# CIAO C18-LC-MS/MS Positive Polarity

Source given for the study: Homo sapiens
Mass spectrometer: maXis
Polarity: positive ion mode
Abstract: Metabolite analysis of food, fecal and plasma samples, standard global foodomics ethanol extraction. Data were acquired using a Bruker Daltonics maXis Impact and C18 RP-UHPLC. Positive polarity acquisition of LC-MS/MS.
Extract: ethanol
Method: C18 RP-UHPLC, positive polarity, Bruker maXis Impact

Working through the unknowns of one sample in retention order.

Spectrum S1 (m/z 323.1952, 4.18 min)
305.1841:9 267.1206:3 246.1676:3 245.1657:19 198.1128:5[C10H16NO3+ (loss of C7H11NO)] 196.0983:17 181.1040:11 180.1022:100[C10H14NO2+ (loss of C7H13NO2)] 169.1051:7 168.1027:45 167.0960:5 166.0877:20 162.0928:4 156.1014:19[C8H14NO2+ (loss of C9H13NO2)] 150.0901:10[C9H12NO+ (loss of C8H15NO3)] 139.0053:4 138.0897:12 136.0771:8 124.0755:18[C7H10NO+ (loss of C10H17NO3)] 123.0801:5 121.0885:5 121.0636:4 120.0799:8[C8H10N+] 110.0965:4 109.0994:4 109.0813:9 108.0804:78[C7H10N+] 95.0861:8[C7H11+]
Call: Ion formula probably C17H27N2O4+.

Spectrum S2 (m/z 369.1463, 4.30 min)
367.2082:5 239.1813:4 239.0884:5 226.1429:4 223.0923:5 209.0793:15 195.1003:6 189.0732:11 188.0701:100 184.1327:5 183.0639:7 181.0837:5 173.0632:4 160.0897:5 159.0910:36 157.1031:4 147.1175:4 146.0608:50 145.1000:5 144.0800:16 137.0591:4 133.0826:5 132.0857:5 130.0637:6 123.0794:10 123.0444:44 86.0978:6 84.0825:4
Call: Small ions: 159.0910 C10H11N2+, 144.0800 C10H10N+. Possible markers: 159.0910 (tryptophan immonium).

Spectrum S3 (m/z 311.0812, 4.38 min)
311.0806:12[precursor] 245.1031:10[C12H13N4O2+ (loss of H2O2S)] 230.0790:4 218.0229:8[C6H8N3O4S+ (*S(=O)(=O)Nc1cc(OC)nc(OC)n1)] 173.0582:8 157.0793:7 156.0766:100[C6H10N3O2+ (*Nc1cc(OC)nc(OC)n1)] 156.0116:30[C6H6NO2S+ (*S(=O)(=O)c1ccc(N)cc1)] 155.0688:7 154.0604:10[C6H8N3O2+ (*Nc1cc(OC)nc(OC)n1)] 141.0528:5 127.0500:4 109.0470:3 108.0440:38[C6H6NO+] 92.0492:17[C6H6N+ (*c1ccc(N)cc1)]
Call: [M+H]+ of C12H14N4O4S, probably Sulfadimethoxine, COc1cc(NS(=O)(=O)c2ccc(N)cc2)nc(OC)n1. Likely class: Benzene and substituted derivatives.
Possible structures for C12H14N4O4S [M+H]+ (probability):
- Sulfadimethoxine, COc1cc(NS(=O)(=O)c2ccc(N)cc2)nc(OC)n1 (0.79)
- sulphamoprine, COc1cc(OC)nc(NS(=O)(=O)c2ccc(N)cc2)n1 (0.09)
- Sulfadoxine, COc1ncnc(NS(=O)(=O)c2ccc(N)cc2)c1OC (0.05)
- none of these (0.07)

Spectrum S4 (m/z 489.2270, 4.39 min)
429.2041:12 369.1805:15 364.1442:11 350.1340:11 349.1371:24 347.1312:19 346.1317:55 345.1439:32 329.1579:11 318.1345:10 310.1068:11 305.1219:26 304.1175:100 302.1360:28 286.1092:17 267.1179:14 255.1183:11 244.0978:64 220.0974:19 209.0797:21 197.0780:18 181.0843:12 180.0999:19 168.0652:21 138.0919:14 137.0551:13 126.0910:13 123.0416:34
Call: Precursor loses C2H4O2 to 429.2041. Small ions: 168.0652 C8H10NO3+, 126.0910 C7H12NO+.

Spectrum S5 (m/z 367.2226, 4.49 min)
365.1920:3 224.1297:3 209.0806:3 197.0833:3 196.0958:8[C10H14NO3+ (loss of C9H17NO2)] 185.1355:9 184.1331:100[C10H18NO2+ (loss of C9H13NO3)] 184.0965:5[C9H14NO3+ (loss of C10H17NO2)] 182.0821:6 166.0841:4 164.0704:12[C9H10NO2+] 157.1035:4 156.1013:19[C8H14NO2+] 154.1228:12[C9H16NO+] 141.1267:5[C9H17O+] 140.1080:9 139.0945:3 138.0903:23[C8H12NO+] 126.0913:15[C7H12NO+] 123.0805:4 122.0612:3 111.0801:2 110.0962:9[C7H12N+] 110.0600:10[C6H8NO+] 109.0637:3 97.0640:4[C6H9O+] 96.0445:3 95.0847:10[C7H11+]
Call: Likely formula C19H30N2O5 ([M+H]+, ion C19H31N2O5+). This scan alone may not settle the call.

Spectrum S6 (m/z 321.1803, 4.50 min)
319.1648:6 303.1748:7 275.1761:8 261.1591:12[C15H21N2O2+ (loss of C2H4O2)] 247.1360:6 239.1770:9 209.0786:13 203.1080:7 196.0972:38[C10H14NO3+ (loss of C7H11NO)] 194.1201:10 178.0862:31[C10H12NO2+ (loss of C7H13NO2)] 169.1042:8 168.1022:54[C9H14NO2+ (loss of C8H11NO2)] 159.1152:8 157.0981:7 151.0834:8 150.0907:100[C9H12NO+ (loss of C8H13NO3)] 136.0755:80[C8H10NO+ (loss of C9H15NO3)] 126.0929:25 125.0553:6[C2H9N2O4+ (loss of C15H16)] 123.0817:8 123.0421:6 119.0851:7[C9H11+] 109.0633:7 108.0801:65[C7H10N+] 97.0609:6 95.0844:9[C7H11+] 83.0853:11[C6H11+]
Call: Likely formula C17H24N2O4 ([M+H]+, ion C17H25N2O4+).

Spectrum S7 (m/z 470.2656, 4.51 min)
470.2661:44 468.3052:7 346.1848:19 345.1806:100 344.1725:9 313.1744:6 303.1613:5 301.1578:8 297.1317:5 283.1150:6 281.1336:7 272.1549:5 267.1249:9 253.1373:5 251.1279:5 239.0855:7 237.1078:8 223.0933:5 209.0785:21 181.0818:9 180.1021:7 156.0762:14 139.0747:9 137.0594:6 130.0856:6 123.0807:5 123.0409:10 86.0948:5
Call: Small ions: 156.0762 C6H10N3O2+, 130.0856 C6H12NO2+.

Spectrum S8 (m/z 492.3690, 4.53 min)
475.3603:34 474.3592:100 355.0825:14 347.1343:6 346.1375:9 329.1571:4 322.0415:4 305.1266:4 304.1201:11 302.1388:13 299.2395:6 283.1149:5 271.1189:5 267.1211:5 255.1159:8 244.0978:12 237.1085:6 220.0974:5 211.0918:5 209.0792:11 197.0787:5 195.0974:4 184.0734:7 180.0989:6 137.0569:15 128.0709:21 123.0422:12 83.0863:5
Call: Ion formula probably C29H50NO5+.
